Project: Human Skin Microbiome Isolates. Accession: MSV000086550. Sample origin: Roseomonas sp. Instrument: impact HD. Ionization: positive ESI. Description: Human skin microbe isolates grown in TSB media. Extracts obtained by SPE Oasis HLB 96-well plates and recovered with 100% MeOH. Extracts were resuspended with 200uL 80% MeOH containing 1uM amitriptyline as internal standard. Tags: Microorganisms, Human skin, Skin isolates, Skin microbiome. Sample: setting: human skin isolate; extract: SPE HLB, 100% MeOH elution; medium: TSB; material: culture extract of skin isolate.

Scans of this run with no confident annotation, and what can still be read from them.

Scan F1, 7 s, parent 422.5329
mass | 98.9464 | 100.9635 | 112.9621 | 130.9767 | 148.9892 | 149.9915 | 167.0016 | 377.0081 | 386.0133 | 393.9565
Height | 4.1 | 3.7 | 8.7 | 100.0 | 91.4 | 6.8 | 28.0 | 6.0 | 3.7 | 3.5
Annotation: Reads as inorganic or metal-containing ion.

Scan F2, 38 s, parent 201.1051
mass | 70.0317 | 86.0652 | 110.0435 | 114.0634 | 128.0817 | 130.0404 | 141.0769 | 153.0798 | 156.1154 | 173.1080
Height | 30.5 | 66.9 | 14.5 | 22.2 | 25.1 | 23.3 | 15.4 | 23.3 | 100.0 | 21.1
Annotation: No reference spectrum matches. Formula: undetermined.

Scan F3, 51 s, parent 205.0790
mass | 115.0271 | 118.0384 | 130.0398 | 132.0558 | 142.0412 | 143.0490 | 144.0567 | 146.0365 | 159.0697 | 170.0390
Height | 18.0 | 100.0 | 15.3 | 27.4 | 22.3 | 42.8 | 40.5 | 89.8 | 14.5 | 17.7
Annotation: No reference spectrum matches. Formula: undetermined.

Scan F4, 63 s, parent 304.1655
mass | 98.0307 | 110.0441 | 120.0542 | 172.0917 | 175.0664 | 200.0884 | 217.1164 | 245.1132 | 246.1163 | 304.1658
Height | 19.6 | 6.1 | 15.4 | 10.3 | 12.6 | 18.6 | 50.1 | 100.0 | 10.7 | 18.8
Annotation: Likely magnesium adduct ion: MgC14H29O3Cl+.

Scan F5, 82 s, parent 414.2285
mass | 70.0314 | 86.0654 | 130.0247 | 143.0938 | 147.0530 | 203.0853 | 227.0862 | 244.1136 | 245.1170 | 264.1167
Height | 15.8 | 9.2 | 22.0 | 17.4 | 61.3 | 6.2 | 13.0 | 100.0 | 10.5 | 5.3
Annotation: Likely magnesium adduct ion: MgC18H36N3O4S+.

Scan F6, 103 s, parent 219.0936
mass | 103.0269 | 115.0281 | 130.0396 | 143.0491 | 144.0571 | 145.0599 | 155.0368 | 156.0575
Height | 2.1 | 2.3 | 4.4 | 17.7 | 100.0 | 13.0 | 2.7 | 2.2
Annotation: Reads as inorganic or metal-containing ion. A better scan would help confirm this.

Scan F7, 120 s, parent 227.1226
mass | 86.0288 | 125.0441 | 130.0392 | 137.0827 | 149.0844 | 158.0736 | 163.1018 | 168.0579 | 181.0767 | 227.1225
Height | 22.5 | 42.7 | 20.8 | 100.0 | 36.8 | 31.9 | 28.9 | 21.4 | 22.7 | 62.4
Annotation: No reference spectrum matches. Formula: undetermined.

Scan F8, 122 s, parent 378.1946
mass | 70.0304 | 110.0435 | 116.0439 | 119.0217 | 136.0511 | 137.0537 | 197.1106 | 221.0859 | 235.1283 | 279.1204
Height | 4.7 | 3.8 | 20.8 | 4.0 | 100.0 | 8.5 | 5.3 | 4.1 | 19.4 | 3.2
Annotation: Likely magnesium adduct ion: MgC11H31N4O7Na+.

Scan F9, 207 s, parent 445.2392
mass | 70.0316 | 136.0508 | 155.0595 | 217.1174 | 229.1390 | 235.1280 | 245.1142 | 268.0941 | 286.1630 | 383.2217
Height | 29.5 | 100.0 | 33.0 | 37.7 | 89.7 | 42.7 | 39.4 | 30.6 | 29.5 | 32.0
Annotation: Likely magnesium adduct ion: MgC17H38N2O8Na+.

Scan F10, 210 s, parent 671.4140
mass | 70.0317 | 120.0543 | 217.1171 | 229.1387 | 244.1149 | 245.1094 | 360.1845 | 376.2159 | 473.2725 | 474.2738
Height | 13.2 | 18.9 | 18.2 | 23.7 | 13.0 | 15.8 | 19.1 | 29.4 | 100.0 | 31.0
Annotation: Tentative composition C35H55N6O7+. The call may need more than this one scan.
Assigned peaks: 245.1094: C5H17N4O7+ | 376.2159: C24H28N2O2+• | 473.2725: C20H37N6O7+ (C15H18 lost)

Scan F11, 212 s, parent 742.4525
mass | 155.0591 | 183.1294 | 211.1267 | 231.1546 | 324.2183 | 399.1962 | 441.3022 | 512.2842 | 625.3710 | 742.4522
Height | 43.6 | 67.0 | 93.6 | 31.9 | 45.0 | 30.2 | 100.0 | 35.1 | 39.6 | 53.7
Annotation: Tentative composition C38H60N7O8+. The call may need more than this one scan.
Assigned peaks: 324.2183: C19H26N5+ | 399.1962: C27H27O3+ | 625.3710: C33H49N6O6+ (C5H11NO2 lost) | 742.4522: precursor
Chance of each structure for C38H59N7O8 [M+H]+: CCC(C)C(NC(=O)C(NC(=O)C1CCCN1C(=O)C(Cc1ccccc1)NC(=O)C1CCCN1C(=O)CN)C(C)CC)C(=O)NC(C(=O)O)C(C)C (13%) | CCC(C)C(NC(=O)C1CCCN1C(=O)C(Cc1ccccc1)NC(=O)C1CCCN1C(=O)CN)C(=O)NC(CC(C)C)C(=O)NC(C(=O)O)C(C)C (7%) | something else (80%)

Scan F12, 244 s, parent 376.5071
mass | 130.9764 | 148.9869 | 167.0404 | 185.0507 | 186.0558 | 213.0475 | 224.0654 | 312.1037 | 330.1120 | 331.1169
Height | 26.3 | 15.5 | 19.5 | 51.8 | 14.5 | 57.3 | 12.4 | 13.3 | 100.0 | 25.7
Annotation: Reads as inorganic or metal-containing ion. A better scan would help confirm this.

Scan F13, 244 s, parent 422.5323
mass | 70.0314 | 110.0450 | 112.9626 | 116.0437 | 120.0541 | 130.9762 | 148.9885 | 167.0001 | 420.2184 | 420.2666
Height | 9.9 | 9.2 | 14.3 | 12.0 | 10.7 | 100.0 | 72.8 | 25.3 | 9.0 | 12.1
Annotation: Reads as inorganic or metal-containing ion.

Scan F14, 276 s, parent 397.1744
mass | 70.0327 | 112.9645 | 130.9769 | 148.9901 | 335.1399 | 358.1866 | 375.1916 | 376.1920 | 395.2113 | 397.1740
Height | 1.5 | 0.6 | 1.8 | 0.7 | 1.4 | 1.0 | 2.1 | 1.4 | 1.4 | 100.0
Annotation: Tentative composition C20H26N2NaO5+. A better scan would help confirm this.

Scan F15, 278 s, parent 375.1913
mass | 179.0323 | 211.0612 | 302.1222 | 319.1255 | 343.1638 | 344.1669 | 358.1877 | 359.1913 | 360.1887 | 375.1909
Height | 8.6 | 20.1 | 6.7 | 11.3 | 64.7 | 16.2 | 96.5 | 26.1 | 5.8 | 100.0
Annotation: Tentative composition C20H27N2O5+. This ion alone may not settle the call.

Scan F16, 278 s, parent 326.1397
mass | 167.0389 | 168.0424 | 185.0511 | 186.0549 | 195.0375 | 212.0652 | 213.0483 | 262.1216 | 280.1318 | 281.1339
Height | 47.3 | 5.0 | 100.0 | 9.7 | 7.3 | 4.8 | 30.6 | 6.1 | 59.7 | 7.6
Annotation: Tentative composition C19H20NO4+. Much of the strong signal is not assigned to this ion.

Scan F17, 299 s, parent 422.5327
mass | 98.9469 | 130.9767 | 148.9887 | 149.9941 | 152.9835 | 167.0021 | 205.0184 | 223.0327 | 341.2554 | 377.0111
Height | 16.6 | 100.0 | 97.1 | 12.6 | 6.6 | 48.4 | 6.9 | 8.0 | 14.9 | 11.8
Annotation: Reads as inorganic or metal-containing ion.

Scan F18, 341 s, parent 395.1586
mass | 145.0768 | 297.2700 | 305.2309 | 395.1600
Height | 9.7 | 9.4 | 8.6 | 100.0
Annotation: Tentative composition C20H24N2NaO5+. A better scan would help confirm this.

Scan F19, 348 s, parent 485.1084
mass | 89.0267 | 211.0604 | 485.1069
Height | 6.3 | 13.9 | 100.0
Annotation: Reads as siloxane background ion. A better scan would help confirm this.

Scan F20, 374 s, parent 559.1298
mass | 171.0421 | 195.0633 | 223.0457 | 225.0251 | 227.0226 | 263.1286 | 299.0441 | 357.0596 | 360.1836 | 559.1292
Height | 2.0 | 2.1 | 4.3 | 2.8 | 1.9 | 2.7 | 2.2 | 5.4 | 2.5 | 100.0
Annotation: Tentative composition C26H25ClN6NaO3S+. A better scan would help confirm this.
Assigned peaks: 225.0251: C10H10ClN2S+ | 360.1836: C23H24N2O2+• | 559.1292: precursor
Chance of each structure for C26H25ClN6O3S [M+Na]+: N#CCCN(C1CCCC1)S(=O)(=O)c1ccc(Nc2ncc3c(n2)-c2ccc(Cl)cc2NC(=O)C3)cc1 (8%) | [C-]#[N+]CCN(C1CCCC1)S(=O)(=O)c1ccc(Nc2ncc3c(n2)-c2ccc(Cl)cc2NC(=O)C3)cc1 (3%) | something else (89%)

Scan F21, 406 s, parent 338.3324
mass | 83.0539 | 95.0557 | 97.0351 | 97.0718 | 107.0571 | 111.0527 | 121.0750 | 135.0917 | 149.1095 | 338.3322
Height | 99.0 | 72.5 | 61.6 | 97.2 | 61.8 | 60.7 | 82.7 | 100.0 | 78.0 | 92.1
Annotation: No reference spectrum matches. Formula: undetermined. Fragments with one fitting formula: 135.0917 C8H11N2+.

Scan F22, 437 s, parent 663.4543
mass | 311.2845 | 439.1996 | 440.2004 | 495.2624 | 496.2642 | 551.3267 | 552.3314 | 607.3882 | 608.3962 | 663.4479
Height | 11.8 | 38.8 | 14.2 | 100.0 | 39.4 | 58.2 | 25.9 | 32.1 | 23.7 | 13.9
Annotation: Composition C42H64O4P+; not identified further. A better scan would help confirm this.

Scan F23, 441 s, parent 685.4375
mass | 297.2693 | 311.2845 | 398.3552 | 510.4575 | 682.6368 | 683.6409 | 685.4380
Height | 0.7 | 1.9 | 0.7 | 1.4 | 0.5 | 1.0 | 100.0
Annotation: Tentative composition C37H67O7P2+. A better scan would help confirm this.

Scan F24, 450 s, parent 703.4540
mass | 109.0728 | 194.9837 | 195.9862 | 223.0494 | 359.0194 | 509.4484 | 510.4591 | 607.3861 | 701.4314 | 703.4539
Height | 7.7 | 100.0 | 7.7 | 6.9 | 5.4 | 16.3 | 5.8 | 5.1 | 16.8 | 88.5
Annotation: Tentative composition C35H69NaO10P+.

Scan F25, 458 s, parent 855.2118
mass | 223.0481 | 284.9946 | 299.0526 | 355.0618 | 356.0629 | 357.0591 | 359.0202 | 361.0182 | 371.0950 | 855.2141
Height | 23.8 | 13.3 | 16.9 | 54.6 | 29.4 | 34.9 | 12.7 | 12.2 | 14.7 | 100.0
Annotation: Tentative composition C42H40NaO18+. A better scan would help confirm this.
Assigned peaks: 284.9946: C3H9O15+ | 299.0526: C14H12NaO6+ | 357.0591: C16H14NaO8+ | 361.0182: C16H9O10+ | 371.0950: C14H20NaO10+ | 855.2141: precursor

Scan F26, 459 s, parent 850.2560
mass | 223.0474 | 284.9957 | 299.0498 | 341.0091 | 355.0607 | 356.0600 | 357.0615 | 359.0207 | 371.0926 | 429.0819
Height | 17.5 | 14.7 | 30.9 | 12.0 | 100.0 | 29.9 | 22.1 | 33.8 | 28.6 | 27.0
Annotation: Tentative composition C42H44NO18+. This ion alone may not settle the call.
Assigned peaks: 223.0474: C10H9NO5+• | 284.9957: C6H7NO12+• | 356.0600: C14H14NO10+ | 357.0615: C18H13O8+ | 371.0926: C23H15O5+ | 429.0819: C21H17O10+

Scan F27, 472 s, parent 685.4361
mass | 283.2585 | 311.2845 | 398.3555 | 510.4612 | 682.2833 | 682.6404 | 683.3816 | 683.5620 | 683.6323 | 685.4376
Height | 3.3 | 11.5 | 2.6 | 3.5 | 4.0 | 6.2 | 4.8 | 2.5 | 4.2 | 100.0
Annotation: Composition C42H63NaO4P+; not identified further. This ion alone may not settle the call.

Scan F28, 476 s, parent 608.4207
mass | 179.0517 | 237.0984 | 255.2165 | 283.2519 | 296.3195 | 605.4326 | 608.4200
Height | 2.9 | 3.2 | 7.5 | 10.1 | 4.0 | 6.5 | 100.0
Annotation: Tentative composition C31H64NO6P2+. A better scan would help confirm this.

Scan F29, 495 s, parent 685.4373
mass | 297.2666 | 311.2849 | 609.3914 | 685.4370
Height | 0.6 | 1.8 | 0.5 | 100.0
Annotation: [M+Na]+ of C42H63O4P; best candidate, uncertain: Tris(2,4-di-tert-butylphenyl)phosphate, CC(C)(C)c1ccc(OP(=O)(Oc2ccc(C(C)(C)C)cc2C(C)(C)C)Oc2ccc(C(C)(C)C)cc2C(C)(C)C)c(C(C)(C)C)c1. Class: Organic phosphoric acids and derivatives. This ion alone may not settle the call.

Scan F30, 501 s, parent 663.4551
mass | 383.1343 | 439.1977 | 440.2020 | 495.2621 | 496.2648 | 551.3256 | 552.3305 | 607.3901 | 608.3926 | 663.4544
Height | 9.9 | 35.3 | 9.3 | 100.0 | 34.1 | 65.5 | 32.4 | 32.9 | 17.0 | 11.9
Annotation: Composition C42H64O4P+; not identified further. A better scan would help confirm this.
